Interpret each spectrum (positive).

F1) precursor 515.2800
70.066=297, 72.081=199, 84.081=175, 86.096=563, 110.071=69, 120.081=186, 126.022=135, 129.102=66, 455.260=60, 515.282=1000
Candidate ion formulas, none certain: C21H43N2O12+ 0.35. Neutral losses: C2H4O2 to 455.260. Small ions: 120.081 C8H10N+, 110.071 C5H8N3+, 86.096 C5H12N+, 84.081 C5H10N+, 72.081 C4H10N+, 70.066 C4H8N+. Possible markers: 120.081 (phenylalanine immonium), 86.096 (leucine or isoleucine immonium), 84.081 (lysine or pipecolate immonium). Retention 238 s.

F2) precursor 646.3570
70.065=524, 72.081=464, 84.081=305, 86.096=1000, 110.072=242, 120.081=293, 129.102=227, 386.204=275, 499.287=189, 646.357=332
C34H49N5NaO6+; most likely C34H49N5O6 as [M+Na]+. No structure assigned. This ion alone may not settle the call. Retention 238 s.
Peak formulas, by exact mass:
  70.065: C4H8N+
  72.081: C4H10N+
  84.081: C5H10N+
  86.096: C5H12N+
  110.072: C5H8N3+
  120.081: C8H10N+
  499.287: C25H40N4NaO5+
  646.357: C34H49N5NaO6+ (precursor)

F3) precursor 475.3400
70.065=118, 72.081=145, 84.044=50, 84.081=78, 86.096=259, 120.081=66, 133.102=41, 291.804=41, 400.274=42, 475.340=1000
Small ions: 133.102 C10H13+, 120.081 C8H10N+, 86.096 C5H12N+, 84.081 C5H10N+, 84.044 C4H6NO+, 72.081 C4H10N+, 70.065 C4H8N+. Possible markers: 120.081 (phenylalanine immonium), 86.096 (leucine or isoleucine immonium), 84.081 (lysine or pipecolate immonium). Retention 239 s.

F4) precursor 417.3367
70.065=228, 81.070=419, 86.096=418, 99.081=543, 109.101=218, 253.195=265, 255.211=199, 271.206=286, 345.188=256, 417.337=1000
Small ions: 109.101 C8H13+, 99.081 C6H11O+, 86.096 C5H12N+, 81.070 C6H9+, 70.065 C4H8N+. Possible markers: 86.096 (leucine or isoleucine immonium), 70.065 (proline immonium). Retention 240 s.

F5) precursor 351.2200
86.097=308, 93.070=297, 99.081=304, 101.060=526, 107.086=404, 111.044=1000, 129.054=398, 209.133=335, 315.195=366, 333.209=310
Neutral losses: H2O to 333.209. Small ions: 111.044 C6H7O2+, 107.086 C8H11+, 101.060 C5H9O2+, 99.081 C6H11O+, 93.070 C7H9+, 86.097 C5H12N+. Possible markers: 86.097 (leucine or isoleucine immonium). Retention 240 s.

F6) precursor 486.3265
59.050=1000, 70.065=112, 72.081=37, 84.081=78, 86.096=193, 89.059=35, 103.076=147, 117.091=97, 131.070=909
Candidate ion formulas, none certain: C22H48NO10+ 0.77. If C22H48NO10+: fragment formulas: 131.070 C6H11O3+, 117.091 C6H13O2+, 103.076 C5H11O2+, 59.050 C3H7O+. Retention 240 s.

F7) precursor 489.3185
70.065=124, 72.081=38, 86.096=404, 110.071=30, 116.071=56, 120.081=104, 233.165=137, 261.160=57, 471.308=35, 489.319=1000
Candidate ion formulas, none certain: C25H41N6O4+ 0.23; C24H45N2O8+ 0.09. Small ions: 120.081 C8H10N+, 116.071 C5H10NO2+, 110.071 C5H8N3+, 86.096 C5H12N+, 72.081 C4H10N+, 70.065 C4H8N+. Possible markers: 120.081 (phenylalanine immonium), 86.096 (leucine or isoleucine immonium), 70.065 (proline immonium). Retention 242 s.

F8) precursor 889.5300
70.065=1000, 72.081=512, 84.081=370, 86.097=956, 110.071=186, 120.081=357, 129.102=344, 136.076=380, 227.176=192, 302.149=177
Small ions: 136.076 C8H10NO+, 120.081 C8H10N+, 110.071 C5H8N3+, 86.097 C5H12N+, 84.081 C5H10N+, 72.081 C4H10N+, 70.065 C4H8N+. Possible markers: 136.076 (tyrosine immonium), 120.081 (phenylalanine immonium), 110.071 (histidine immonium). Retention 243 s.

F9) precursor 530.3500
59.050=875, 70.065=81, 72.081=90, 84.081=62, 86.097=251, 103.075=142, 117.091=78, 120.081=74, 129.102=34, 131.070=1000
Candidate ion formulas, none certain: C28H52NO6S+ 0.87. Top candidate: [M+H]+ of C28H51NO6S. If C28H52NO6S+: main product ions: 131.070 C6H11O3+, 120.081 C8H10N+, 117.091 C6H13O2+, 103.075 C5H11O2+, 86.097 C5H12N+, 84.081 C5H10N+, 72.081 C4H10N+, 70.065 C4H8N+, 59.050 C3H7O+. Retention 243 s.

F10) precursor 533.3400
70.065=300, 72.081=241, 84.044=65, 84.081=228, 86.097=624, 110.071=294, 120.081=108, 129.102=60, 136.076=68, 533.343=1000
Ion formula probably C22H45N8O7+. This ion alone may not settle the call. Retention 244 s.
Peak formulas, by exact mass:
  70.065: C4H8N+
  72.081: C4H10N+
  84.044: C4H6NO+
  84.081: C5H10N+
  86.097: C5H12N+
  110.071: C5H8N3+
  120.081: C8H10N+
  136.076: C8H10NO+
  533.343: C22H45N8O7+ (precursor)

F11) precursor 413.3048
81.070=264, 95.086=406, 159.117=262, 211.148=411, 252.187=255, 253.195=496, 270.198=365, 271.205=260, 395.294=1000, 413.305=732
Neutral losses: H2O to 395.294. Small ions: 159.117 C12H15+, 95.086 C7H11+, 81.070 C6H9+. Retention 244 s.

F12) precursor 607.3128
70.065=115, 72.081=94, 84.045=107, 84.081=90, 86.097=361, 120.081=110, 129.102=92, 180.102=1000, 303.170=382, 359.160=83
C33H43N4O7+; most likely C33H42N4O7 as [M+H]+. No structure assigned. Likely class: Tetrapyrroles and derivatives. This scan alone may not settle the call. Retention 245 s.
Peak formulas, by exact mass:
  70.065: C4H8N+
  72.081: C4H10N+
  84.045: C4H6NO+
  84.081: C5H10N+
  86.097: C5H12N+
  120.081: C8H10N+
  180.102: C10H14NO2+
  303.170: C17H23N2O3+
  359.160: C19H23N2O5+

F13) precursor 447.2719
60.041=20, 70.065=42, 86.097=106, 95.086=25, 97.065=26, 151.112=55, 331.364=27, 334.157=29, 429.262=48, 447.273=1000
Neutral losses: H2O to 429.262. Small ions: 151.112 C10H15O+, 97.065 C6H9O+, 95.086 C7H11+, 86.097 C5H12N+, 70.065 C4H8N+. Possible markers: 86.097 (leucine or isoleucine immonium), 70.065 (proline immonium). Retention 246 s.

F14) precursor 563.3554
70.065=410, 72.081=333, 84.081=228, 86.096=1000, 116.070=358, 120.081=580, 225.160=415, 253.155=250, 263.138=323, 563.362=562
Small ions: 120.081 C8H10N+, 116.070 C5H10NO2+, 86.096 C5H12N+, 84.081 C5H10N+, 72.081 C4H10N+, 70.065 C4H8N+. Possible markers: 120.081 (phenylalanine immonium), 86.096 (leucine or isoleucine immonium), 84.081 (lysine or pipecolate immonium). Retention 247 s.

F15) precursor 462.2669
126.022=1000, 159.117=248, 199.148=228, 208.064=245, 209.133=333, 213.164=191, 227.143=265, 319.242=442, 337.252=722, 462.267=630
Ion formula probably C26H40NO4S+. Retention 248 s.
Peak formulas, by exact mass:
  126.022: C2H8NO3S+
  159.117: C12H15+
  199.148: C15H19+
  208.064: C7H14NO4S+
  209.133: C16H17+
  213.164: C16H21+
  227.143: C16H19O+
  319.242: C24H31+
  337.252: C24H33O+
  462.267: C26H40NO4S+ (precursor)

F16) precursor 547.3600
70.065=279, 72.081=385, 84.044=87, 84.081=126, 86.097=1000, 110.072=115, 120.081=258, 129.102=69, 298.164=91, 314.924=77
Candidate ion formulas, none certain: C28H47N6O5+ 0.17. Small ions: 120.081 C8H10N+, 110.072 C5H8N3+, 86.097 C5H12N+, 84.081 C5H10N+, 84.044 C4H6NO+, 72.081 C4H10N+, 70.065 C4H8N+. Possible markers: 120.081 (phenylalanine immonium), 86.097 (leucine or isoleucine immonium), 70.065 (proline immonium). Retention 248 s.

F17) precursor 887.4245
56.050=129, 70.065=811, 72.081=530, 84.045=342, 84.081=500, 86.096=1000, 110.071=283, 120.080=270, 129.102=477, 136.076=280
Small ions: 136.076 C8H10NO+, 120.080 C8H10N+, 110.071 C5H8N3+, 86.096 C5H12N+, 84.081 C5H10N+, 84.045 C4H6NO+, 72.081 C4H10N+, 70.065 C4H8N+, 56.050 C3H6N+. Possible markers: 136.076 (tyrosine immonium), 120.080 (phenylalanine immonium), 110.071 (histidine immonium). Retention 252 s.

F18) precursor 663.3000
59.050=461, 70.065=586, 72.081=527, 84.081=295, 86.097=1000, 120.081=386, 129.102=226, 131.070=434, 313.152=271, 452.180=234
Small ions: 131.070 C6H11O3+, 120.081 C8H10N+, 86.097 C5H12N+, 84.081 C5H10N+, 72.081 C4H10N+, 70.065 C4H8N+, 59.050 C3H7O+. Possible markers: 120.081 (phenylalanine immonium), 86.097 (leucine or isoleucine immonium), 84.081 (lysine or pipecolate immonium). Retention 253 s.

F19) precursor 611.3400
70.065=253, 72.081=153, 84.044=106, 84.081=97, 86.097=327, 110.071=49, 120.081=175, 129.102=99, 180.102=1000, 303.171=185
Small ions: 120.081 C8H10N+, 86.097 C5H12N+, 84.081 C5H10N+, 84.044 C4H6NO+, 72.081 C4H10N+, 70.065 C4H8N+. Possible markers: 120.081 (phenylalanine immonium), 86.097 (leucine or isoleucine immonium), 70.065 (proline immonium). Retention 254 s.

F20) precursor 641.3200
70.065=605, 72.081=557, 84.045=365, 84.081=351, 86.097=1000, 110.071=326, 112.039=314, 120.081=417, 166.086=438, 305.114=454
Small ions: 120.081 C8H10N+, 112.039 C5H6NO2+, 110.071 C5H8N3+, 86.097 C5H12N+, 84.081 C5H10N+, 84.045 C4H6NO+, 72.081 C4H10N+, 70.065 C4H8N+. Possible markers: 120.081 (phenylalanine immonium), 110.071 (histidine immonium), 86.097 (leucine or isoleucine immonium). Retention 254 s.

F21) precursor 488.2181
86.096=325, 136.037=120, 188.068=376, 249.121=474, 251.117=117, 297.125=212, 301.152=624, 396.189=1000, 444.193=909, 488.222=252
Small ions: 86.096 C5H12N+. Possible markers: 86.096 (leucine or isoleucine immonium). Retention 255 s.

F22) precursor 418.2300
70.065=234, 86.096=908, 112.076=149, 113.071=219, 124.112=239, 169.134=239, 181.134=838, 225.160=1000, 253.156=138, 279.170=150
Small ions: 169.134 C9H17N2O+, 124.112 C8H14N+, 113.071 C5H9N2O+, 112.076 C6H10NO+, 86.096 C5H12N+, 70.065 C4H8N+. Possible markers: 86.096 (leucine or isoleucine immonium), 70.065 (proline immonium). Retention 255 s.

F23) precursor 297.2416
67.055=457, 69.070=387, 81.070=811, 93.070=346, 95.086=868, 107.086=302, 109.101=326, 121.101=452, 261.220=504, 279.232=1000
Tentatively the lipid FA 18:1;O2 (C18H34O4, [M+H-H2O]+). Retention 256 s.
Peak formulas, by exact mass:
  67.055: C5H7+
  69.070: C5H9+
  81.070: C6H9+
  93.070: C7H9+
  95.086: C7H11+
  107.086: C8H11+
  109.101: C8H13+
  121.101: C9H13+
  261.220: C18H29O+ (2 H2O lost)
  279.232: C18H31O2+ (H2O lost)

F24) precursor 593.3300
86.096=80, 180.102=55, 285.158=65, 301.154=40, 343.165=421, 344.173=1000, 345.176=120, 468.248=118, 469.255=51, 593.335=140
C33H45N4O6+; most likely C33H44N4O6 as [M+H]+. No structure assigned. Likely class: Tetrapyrroles and derivatives. Retention 256 s.
Chance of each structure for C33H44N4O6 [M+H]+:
  CCC1=C(C)C(Cc2[nH]c(C=C3N=C(CC4NC(=O)C(C)C4CC)C(C)=C3CCC(=O)O)c(CCC(=O)O)c2C)NC1=O (in silico) 16%
  other 84%
Peak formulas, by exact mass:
  86.096: C5H12N+
  180.102: C10H14NO2+
  343.165: C19H23N2O4+
  344.173: C19H24N2O4+•
  468.248: C26H34N3O5+
  593.335: C33H45N4O6+ (precursor)

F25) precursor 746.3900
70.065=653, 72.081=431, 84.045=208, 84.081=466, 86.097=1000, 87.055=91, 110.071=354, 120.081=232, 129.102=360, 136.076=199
Small ions: 136.076 C8H10NO+, 120.081 C8H10N+, 110.071 C5H8N3+, 87.055 C3H7N2O+, 86.097 C5H12N+, 84.081 C5H10N+, 84.045 C4H6NO+, 72.081 C4H10N+, 70.065 C4H8N+. Possible markers: 136.076 (tyrosine immonium), 120.081 (phenylalanine immonium), 110.071 (histidine immonium). Retention 258 s.

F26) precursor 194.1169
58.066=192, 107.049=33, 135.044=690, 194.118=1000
Tentatively (4-carboxyphenyl)methyl-trimethylazanium, C[N+](C)(C)Cc1ccc(C(=O)O)cc1 (C11H16NO2, [M]+). Retention 258 s.
Chance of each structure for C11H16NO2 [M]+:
  (4-carboxyphenyl)methyl-trimethylazanium, C[N+](C)(C)Cc1ccc(C(=O)O)cc1 58%
  (3-carboxyphenyl)methyl-trimethylazanium, C[N+](C)(C)Cc1cccc(C(=O)O)c1 6%
  other 36%
Peak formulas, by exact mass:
  58.066: C3H8N+
  107.049: C7H7O+ (C4H9NO lost)
  135.044: C8H7O2+ (C3H9N lost)
  194.118: C11H16NO2+ (precursor)

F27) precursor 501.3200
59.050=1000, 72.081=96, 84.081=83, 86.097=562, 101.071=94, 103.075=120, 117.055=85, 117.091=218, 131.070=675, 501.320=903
Small ions: 131.070 C6H11O3+, 117.091 C6H13O2+, 117.055 C5H9O3+, 103.075 C5H11O2+, 101.071 C4H9N2O+, 86.097 C5H12N+, 84.081 C5H10N+, 72.081 C4H10N+, 59.050 C3H7O+. Possible markers: 86.097 (leucine or isoleucine immonium). Retention 259 s.

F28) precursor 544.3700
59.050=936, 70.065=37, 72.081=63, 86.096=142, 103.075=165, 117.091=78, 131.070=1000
Candidate ion formulas, none certain: C25H54NO11+ 0.15. Small ions: 131.070 C6H11O3+, 117.091 C6H13O2+, 103.075 C5H11O2+, 86.096 C5H12N+, 72.081 C4H10N+, 59.050 C3H7O+. Retention 259 s.

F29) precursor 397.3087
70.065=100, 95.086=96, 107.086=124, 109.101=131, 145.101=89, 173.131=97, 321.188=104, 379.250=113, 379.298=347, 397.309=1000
Neutral losses: H2O to 379.298. Small ions: 145.101 C11H13+, 109.101 C8H13+, 107.086 C8H11+, 95.086 C7H11+, 70.065 C4H8N+. Possible markers: 70.065 (proline immonium). Retention 259 s.

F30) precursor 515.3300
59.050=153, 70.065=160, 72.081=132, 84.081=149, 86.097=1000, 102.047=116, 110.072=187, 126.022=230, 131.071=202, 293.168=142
Candidate ion formulas, none certain: C30H47N2O3S+ 0.34. Small ions: 131.071 C6H11O3+, 110.072 C5H8N3+, 86.097 C5H12N+, 84.081 C5H10N+, 72.081 C4H10N+, 70.065 C4H8N+, 59.050 C3H7O+. Possible markers: 110.072 (histidine immonium), 86.097 (leucine or isoleucine immonium), 70.065 (proline immonium). Retention 260 s.

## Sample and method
Organism or sample type: Mus musculus
Instrument: Q Exactive
Preparation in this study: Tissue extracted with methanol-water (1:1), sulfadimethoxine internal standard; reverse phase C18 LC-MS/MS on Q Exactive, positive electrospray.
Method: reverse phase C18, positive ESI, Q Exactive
Extract: methanol-water (1:1)
Material: caecum
Title: ABX 3D Mouse Plates 1-16
